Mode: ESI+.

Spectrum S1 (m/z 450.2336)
83.050 <30>, 111.046 <115> C6H7O2+
155.070 <999>, 156.076 <118>
173.081 <290> C8H13O4+, 176.152 <21>
217.111 <188>, 324.677 <22>
389.187 <112>, 433.206 <846> C20H33O10+ loss of NH3
434.209 <227>
Likely 1,4,7,14,17,20-hexaoxacyclohexacosane-8,13,21,26-tetrone, O=C1CCCCC(=O)OCCOCCOC(=O)CCCCC(=O)OCCOCCO1 (C20H32O10, [M+NH4]+). Class: Carboxylic acids and derivatives. Estimated probability 0.73. Retention time: 30 s.
Candidates for C20H32O10 [M+NH4]+, with the chance of each: 73% 1,4,7,14,17,20-hexaoxacyclohexacosane-8,13,21,26-tetrone, O=C1CCCCC(=O)OCCOCCOC(=O)CCCCC(=O)OCCOCCO1; 27% not listed

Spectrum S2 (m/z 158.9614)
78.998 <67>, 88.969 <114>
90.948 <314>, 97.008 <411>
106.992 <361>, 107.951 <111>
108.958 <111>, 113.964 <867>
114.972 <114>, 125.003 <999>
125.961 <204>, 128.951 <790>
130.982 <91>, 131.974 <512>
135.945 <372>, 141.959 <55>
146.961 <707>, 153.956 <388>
Likely inorganic or metal-containing ion. Estimated probability 0.80. Retention time: 30 s.

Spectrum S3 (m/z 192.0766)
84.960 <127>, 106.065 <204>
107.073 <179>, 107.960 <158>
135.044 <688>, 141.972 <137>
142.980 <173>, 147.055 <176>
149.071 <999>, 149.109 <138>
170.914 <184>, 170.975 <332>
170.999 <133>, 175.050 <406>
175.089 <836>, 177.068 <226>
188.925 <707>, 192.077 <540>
Ion C9H10N3O2+, likely [M+H]+ of C9H9N3O2; structure open. Retention time: 32 s.

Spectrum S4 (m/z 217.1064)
83.050 <140> C5H7O+, 89.061 <86> C4H9O2+
101.061 <120> C5H9O2+, 111.046 <432> C6H7O2+
114.092 <848>, 118.086 <57>
127.075 <56> C7H11O2+ loss of C3H6O3, 129.055 <216> C6H9O3+ loss of C4H8O2
155.070 <840>, 156.074 <96>
172.953 <237>, 173.081 <578> C8H13O4+ loss of C2H4O
174.085 <68>, 174.113 <55>
190.966 <102>, 199.097 <54> C10H15O4+ loss of H2O
200.046 <76>, 217.109 <999> C10H17O5+ (precursor)
Tentative composition C10H17O5+. Class: Carboxylic acids and derivatives. Estimated probability 0.78. Retention time: 26 s.

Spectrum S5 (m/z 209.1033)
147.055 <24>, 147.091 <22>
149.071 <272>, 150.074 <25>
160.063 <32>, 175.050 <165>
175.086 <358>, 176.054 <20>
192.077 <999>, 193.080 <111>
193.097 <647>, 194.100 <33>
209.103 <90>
Ion C9H13N4O2+, likely [M+H]+ of C9H12N4O2; structure open. Much of the strong signal is not assigned to this ion. Retention time: 29 s.

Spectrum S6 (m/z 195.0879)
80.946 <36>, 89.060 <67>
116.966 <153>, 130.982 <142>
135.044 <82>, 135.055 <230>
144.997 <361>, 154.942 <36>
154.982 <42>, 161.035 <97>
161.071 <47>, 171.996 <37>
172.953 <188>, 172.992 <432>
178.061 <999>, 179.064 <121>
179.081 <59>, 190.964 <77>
The ion is C8H11N4O2+. Much of the strong signal is not assigned to this ion. Retention time: 29 s.

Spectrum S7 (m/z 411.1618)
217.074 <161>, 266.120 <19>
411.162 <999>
Tentative composition C18H28NaO9+. This ion alone may not settle the call. Retention time: 32 s.

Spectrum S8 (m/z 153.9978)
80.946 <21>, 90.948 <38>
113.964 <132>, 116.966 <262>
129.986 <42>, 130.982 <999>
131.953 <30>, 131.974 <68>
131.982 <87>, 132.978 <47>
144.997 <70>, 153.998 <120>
Likely inorganic or metal-containing ion. Estimated probability 0.80. Retention time: 33 s.

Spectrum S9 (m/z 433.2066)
83.050 <67> C5H7O+, 111.044 <138> C6H7O2+
113.060 <20>, 127.075 <42> C7H11O2+
129.055 <45> C6H9O3+, 155.070 <999>
156.073 <108>, 173.081 <227> C8H13O4+
217.107 <152> C10H17O5+, 218.110 <23>
261.133 <22>, 389.180 <80> C18H29O9+ loss of C2H4O
390.184 <21>, 433.206 <384> C20H33O10+ (precursor)
[M+H]+ of C20H32O10; best candidate, uncertain: 1,4,7,14,17,20-hexaoxacyclohexacosane-8,13,21,26-tetrone, O=C1CCCCC(=O)OCCOCCOC(=O)CCCCC(=O)OCCOCCO1. Class: Carboxylic acids and derivatives. Estimated probability 0.67. Retention time: 35 s.
Candidates for C20H32O10 [M+H]+, with the chance of each: 67% 1,4,7,14,17,20-hexaoxacyclohexacosane-8,13,21,26-tetrone, O=C1CCCCC(=O)OCCOCCOC(=O)CCCCC(=O)OCCOCCO1; 33% not listed

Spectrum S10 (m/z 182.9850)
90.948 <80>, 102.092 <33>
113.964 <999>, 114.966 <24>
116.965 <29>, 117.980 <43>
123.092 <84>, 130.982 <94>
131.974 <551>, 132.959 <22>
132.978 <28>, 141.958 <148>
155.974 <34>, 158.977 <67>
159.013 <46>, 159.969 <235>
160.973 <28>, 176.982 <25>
Likely inorganic or metal-containing ion. Estimated probability 0.80. Retention time: 36 s.

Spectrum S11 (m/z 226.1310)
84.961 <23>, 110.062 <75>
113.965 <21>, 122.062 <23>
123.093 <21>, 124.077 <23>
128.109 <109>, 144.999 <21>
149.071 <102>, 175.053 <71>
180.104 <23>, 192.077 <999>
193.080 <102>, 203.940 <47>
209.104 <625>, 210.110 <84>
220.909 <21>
Tentative composition C9H16N5O2+. Much of the strong signal is not assigned to this ion. Retention time: 27 s.

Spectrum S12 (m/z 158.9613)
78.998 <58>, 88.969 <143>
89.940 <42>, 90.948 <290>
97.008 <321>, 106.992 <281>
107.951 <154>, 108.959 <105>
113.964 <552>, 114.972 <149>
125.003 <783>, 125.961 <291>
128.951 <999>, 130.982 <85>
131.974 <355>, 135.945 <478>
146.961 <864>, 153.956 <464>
Likely inorganic or metal-containing ion. Estimated probability 0.80. Retention time: 36 s.

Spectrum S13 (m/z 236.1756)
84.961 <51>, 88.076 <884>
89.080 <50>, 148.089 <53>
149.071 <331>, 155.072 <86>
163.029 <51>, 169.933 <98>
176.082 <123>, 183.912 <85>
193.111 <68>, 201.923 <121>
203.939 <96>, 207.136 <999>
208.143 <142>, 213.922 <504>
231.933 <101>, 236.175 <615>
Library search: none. Formula: undetermined. Precursor loses C2H4 to 208.143. By mass alone: 88.076 C4H10NO+. Retention time: 30 s.

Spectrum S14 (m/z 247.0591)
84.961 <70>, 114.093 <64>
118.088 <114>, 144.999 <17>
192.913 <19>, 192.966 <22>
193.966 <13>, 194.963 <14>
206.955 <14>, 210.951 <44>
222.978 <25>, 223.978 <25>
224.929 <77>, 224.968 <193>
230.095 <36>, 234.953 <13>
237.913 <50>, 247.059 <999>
Tentative composition C9H12KN4O2+. This ion alone may not settle the call. Retention time: 25 s.

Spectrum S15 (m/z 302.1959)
81.071 <22> C6H9+, 85.066 <18>
102.092 <356> C5H12NO+, 123.117 <95> C9H15+
145.049 <122> C6H9O4+, 155.071 <19>
162.076 <129> C6H12NO4+, 163.080 <17>
202.107 <465> C9H16NO4+, 203.114 <61>
208.885 <26>, 226.878 <16>
226.897 <76>, 257.017 <19>
275.030 <80>, 278.899 <18>
288.040 <13>, 302.196 <999> C15H28NO5+ (precursor)
[M+H]+ of C15H27NO5; best candidate, uncertain: CC1(C)CC(O)CC(C)(C)N1CCOC(=O)CCC(=O)O. Estimated probability 0.53. Retention time: 34 s.
Candidates for C15H27NO5 [M+H]+, with the chance of each: 53% CC1(C)CC(O)CC(C)(C)N1CCOC(=O)CCC(=O)O; 47% not listed

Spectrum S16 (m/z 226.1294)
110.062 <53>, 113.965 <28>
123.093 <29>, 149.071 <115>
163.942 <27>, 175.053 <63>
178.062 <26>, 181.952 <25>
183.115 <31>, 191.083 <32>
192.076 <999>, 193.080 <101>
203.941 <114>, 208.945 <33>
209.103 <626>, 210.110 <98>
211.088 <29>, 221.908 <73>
Tentative composition C9H16N5O2+. Much of the strong signal is not assigned to this ion. Retention time: 32 s.

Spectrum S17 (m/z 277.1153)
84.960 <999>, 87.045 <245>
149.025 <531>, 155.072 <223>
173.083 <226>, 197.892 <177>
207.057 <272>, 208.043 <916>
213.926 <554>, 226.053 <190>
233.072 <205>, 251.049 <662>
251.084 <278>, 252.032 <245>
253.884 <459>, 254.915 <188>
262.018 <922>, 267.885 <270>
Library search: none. Formula: undetermined. By mass alone: 87.045 C4H7O2+. Retention time: 34 s.

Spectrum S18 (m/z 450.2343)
111.045 <85> C6H7O2+, 127.077 <21>
155.070 <999>, 156.076 <100>
173.081 <212> C8H13O4+, 217.107 <182> C10H17O5+
389.187 <96>, 390.189 <22>
433.206 <846> C20H33O10+ loss of NH3, 434.209 <201>
Likely 1,4,7,14,17,20-hexaoxacyclohexacosane-8,13,21,26-tetrone, O=C1CCCCC(=O)OCCOCCOC(=O)CCCCC(=O)OCCOCCO1 (C20H32O10, [M+NH4]+). Class: Carboxylic acids and derivatives. Estimated probability 0.73. Retention time: 23 s.
Candidates for C20H32O10 [M+NH4]+, with the chance of each: 73% 1,4,7,14,17,20-hexaoxacyclohexacosane-8,13,21,26-tetrone, O=C1CCCCC(=O)OCCOCCOC(=O)CCCCC(=O)OCCOCCO1; 27% not listed

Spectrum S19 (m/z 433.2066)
83.050 <68> C5H7O+, 111.044 <136> C6H7O2+
127.075 <45> C7H11O2+, 129.055 <48> C6H9O3+
155.070 <999>, 156.073 <100>
173.081 <212> C8H13O4+, 199.096 <21>
217.107 <164> C10H17O5+, 261.133 <23>
345.155 <24>, 389.180 <86> C18H29O9+ loss of C2H4O
390.183 <26>, 433.206 <409> C20H33O10+ (precursor)
[M+H]+ of C20H32O10; best candidate, uncertain: 1,4,7,14,17,20-hexaoxacyclohexacosane-8,13,21,26-tetrone, O=C1CCCCC(=O)OCCOCCOC(=O)CCCCC(=O)OCCOCCO1. Estimated probability 0.67. Retention time: 29 s.
Candidates for C20H32O10 [M+H]+, with the chance of each: 67% 1,4,7,14,17,20-hexaoxacyclohexacosane-8,13,21,26-tetrone, O=C1CCCCC(=O)OCCOCCOC(=O)CCCCC(=O)OCCOCCO1; 33% not listed

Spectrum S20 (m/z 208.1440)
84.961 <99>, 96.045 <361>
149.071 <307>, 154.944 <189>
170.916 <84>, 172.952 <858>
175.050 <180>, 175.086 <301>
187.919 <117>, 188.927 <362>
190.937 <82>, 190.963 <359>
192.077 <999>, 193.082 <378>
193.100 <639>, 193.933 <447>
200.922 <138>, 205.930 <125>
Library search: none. Formula: undetermined. Precursor loses C3H9N to 149.071. Retention time: 23 s.

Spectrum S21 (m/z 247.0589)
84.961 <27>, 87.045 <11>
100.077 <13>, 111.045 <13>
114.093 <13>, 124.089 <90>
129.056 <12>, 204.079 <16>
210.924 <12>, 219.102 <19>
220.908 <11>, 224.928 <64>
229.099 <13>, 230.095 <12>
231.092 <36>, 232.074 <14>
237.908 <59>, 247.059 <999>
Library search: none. Formula: undetermined. By mass alone: 114.093 C6H12NO+, 111.045 C6H7O2+, 87.045 C4H7O2+. Retention time: 37 s.

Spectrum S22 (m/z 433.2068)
83.050 <67> C5H7O+, 101.060 <27>
111.044 <138> C6H7O2+, 113.060 <22>
127.075 <48> C7H11O2+, 129.055 <51> C6H9O3+
155.070 <999>, 156.073 <102>
173.081 <209> C8H13O4+, 174.084 <23>
217.107 <156> C10H17O5+, 218.110 <23>
261.132 <24>, 345.155 <20>
389.180 <88> C18H29O9+ loss of C2H4O, 390.183 <22>
433.206 <366> C20H33O10+ (precursor)
[M+H]+ of C20H32O10; best candidate, uncertain: 1,4,7,14,17,20-hexaoxacyclohexacosane-8,13,21,26-tetrone, O=C1CCCCC(=O)OCCOCCOC(=O)CCCCC(=O)OCCOCCO1. Class: Carboxylic acids and derivatives. Estimated probability 0.67. Retention time: 24 s.
Candidates for C20H32O10 [M+H]+, with the chance of each: 67% 1,4,7,14,17,20-hexaoxacyclohexacosane-8,13,21,26-tetrone, O=C1CCCCC(=O)OCCOCCOC(=O)CCCCC(=O)OCCOCCO1; 33% not listed

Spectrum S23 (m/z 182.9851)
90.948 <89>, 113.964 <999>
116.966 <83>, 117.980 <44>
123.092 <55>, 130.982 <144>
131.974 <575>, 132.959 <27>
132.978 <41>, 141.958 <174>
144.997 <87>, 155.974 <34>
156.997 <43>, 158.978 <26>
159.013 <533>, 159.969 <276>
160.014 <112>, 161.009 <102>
Likely inorganic or metal-containing ion. Estimated probability 0.80. Retention time: 30 s.

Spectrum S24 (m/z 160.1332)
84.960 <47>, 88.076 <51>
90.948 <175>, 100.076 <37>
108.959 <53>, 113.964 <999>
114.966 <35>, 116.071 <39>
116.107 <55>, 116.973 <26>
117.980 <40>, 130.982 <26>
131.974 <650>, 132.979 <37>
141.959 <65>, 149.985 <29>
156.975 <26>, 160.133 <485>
Tentative composition C8H18NO2+. This scan alone may not settle the call. Much of the strong signal is not assigned to this ion. Retention time: 25 s.

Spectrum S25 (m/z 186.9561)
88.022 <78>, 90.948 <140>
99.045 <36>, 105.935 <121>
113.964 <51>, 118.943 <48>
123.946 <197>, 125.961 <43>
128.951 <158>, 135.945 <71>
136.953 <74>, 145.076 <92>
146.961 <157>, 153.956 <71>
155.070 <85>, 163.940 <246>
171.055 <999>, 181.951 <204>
Likely inorganic or metal-containing ion. Estimated probability 0.80. Retention time: 36 s.

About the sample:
Sample origin: Homo sapiens
Instrument: Q Exactive
Preparation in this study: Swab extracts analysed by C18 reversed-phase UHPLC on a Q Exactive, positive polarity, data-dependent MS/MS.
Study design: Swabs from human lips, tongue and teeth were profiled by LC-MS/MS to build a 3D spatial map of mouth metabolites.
Material: mouth swab
Method: C18 RP-UHPLC, Q Exactive, positive mode
Project: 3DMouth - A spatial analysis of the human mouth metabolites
Keywords: Human, Swab, Mouth, Teeth
